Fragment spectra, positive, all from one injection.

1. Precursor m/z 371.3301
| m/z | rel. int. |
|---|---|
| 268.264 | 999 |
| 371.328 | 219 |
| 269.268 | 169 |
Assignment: Tentative composition C21H43N2O3+. (p = 0.77). RT 5.2 min.
Peak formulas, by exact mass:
371.328 = precursor
268.264 = C17H34NO+

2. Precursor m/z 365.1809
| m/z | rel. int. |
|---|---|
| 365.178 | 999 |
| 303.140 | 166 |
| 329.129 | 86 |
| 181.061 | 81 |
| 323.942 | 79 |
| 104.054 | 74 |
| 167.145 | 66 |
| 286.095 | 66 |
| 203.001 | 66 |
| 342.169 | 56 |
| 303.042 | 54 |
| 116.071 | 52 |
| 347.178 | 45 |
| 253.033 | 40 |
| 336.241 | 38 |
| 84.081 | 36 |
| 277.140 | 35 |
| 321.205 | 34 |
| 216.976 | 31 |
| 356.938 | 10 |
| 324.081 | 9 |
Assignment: Low-mass fragments fit 167.145 C11H19O+, 116.071 C5H10NO2+, 84.081 C5H10N+. Often a marker: 84.081 (lysine or pipecolate immonium); isomers are possible. Formula: undetermined. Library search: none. RT 1.9 min.

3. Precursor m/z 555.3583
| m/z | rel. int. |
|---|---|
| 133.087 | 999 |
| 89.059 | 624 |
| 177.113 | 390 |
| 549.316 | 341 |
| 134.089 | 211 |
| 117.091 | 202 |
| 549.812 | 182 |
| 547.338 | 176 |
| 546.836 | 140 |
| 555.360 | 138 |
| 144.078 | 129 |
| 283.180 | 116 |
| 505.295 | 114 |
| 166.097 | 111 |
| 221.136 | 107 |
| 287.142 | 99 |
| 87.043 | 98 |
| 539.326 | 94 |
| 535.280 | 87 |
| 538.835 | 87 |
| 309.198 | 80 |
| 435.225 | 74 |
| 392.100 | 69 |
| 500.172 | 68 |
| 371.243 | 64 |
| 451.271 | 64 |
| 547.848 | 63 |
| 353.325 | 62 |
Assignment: Low-mass fragments fit 89.059 C4H9O2+, 87.043 C4H7O2+. Often a marker: 89.059 (polyethylene glycol unit); isomers are possible. Formula: undetermined. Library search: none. RT 3.6 min.

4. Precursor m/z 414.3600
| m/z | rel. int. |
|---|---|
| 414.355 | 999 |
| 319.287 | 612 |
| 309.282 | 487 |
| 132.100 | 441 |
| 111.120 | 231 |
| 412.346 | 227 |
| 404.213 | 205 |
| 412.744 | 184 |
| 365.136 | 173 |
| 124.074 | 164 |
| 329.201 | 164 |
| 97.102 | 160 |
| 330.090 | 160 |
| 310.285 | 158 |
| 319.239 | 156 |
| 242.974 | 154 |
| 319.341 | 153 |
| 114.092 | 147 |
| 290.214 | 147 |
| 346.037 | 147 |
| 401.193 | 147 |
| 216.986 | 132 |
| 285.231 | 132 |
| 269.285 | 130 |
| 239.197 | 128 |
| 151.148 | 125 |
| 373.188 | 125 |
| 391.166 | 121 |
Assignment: Tentative composition C24H48NO4+. RT 6.2 min.

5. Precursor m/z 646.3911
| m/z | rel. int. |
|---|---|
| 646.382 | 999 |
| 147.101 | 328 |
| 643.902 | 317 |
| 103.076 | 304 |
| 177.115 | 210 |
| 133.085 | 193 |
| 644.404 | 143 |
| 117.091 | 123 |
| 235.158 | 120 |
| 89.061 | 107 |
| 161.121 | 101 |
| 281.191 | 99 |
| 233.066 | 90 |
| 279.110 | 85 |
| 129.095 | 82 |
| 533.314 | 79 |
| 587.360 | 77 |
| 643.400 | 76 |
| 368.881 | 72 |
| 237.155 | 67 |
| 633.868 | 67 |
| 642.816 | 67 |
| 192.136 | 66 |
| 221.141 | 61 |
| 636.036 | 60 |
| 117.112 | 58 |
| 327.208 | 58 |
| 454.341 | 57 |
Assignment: Low-mass fragments fit 117.112 C4H13N4+, 89.061 C4H9O2+. Often a marker: 89.061 (polyethylene glycol unit); isomers are possible. Formula: undetermined. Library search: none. RT 4.6 min.

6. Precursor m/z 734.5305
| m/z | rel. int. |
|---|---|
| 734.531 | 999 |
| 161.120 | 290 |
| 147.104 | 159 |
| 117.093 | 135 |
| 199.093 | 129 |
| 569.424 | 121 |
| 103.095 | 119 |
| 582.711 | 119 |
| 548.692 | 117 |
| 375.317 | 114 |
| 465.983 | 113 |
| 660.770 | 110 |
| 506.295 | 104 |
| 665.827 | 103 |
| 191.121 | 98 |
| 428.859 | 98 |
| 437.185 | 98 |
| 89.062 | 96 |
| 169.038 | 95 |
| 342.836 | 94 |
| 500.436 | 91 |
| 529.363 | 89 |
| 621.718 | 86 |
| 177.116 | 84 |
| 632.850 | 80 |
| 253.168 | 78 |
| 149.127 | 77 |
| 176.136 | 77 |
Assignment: Low-mass fragments fit 149.127 C6H17N2O2+, 89.062 C4H9O2+. Often a marker: 89.062 (polyethylene glycol unit); isomers are possible. Formula: undetermined. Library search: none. RT 5.2 min.

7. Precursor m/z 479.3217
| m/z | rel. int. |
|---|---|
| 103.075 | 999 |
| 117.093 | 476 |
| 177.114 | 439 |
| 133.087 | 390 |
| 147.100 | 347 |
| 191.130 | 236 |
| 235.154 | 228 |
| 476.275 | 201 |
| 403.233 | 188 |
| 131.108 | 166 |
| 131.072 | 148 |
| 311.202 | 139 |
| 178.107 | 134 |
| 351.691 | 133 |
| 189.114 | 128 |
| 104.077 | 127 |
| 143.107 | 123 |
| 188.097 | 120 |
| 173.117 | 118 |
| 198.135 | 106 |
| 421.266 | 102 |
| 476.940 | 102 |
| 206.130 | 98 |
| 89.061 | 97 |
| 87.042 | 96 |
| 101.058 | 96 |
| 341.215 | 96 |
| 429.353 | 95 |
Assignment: Low-mass fragments fit 117.093 C6H13O2+, 89.061 C4H9O2+, 87.042 C4H7O2+. Formula: undetermined. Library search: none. RT 4.5 min.

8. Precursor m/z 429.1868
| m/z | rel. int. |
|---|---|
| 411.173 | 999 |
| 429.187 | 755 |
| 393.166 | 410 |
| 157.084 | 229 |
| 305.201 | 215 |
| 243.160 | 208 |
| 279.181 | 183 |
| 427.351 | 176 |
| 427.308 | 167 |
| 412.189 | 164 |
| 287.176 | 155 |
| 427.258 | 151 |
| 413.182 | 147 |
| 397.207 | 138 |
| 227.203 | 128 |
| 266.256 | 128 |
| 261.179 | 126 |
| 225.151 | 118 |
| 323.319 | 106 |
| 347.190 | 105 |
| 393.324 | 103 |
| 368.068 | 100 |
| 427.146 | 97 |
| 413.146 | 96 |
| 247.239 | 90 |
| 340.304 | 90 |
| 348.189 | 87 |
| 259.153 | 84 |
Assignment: Losses from the precursor: H2O to 411.173, 2 H2O to 393.166. Ranked ion formulas (unconfirmed): C19H29N2O9+ 0.45; C22H27FN4O2P+ 0.16. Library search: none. RT 6.1 min.

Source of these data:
Species: Homo sapiens
Mass spectrometer: maXis
This injection: method: C18 reverse phase, ESI positive, maXis; material: facial skin swab; clinical group: healthy; extract: ethanol-water 1:1
Title: Shiseido skin samples
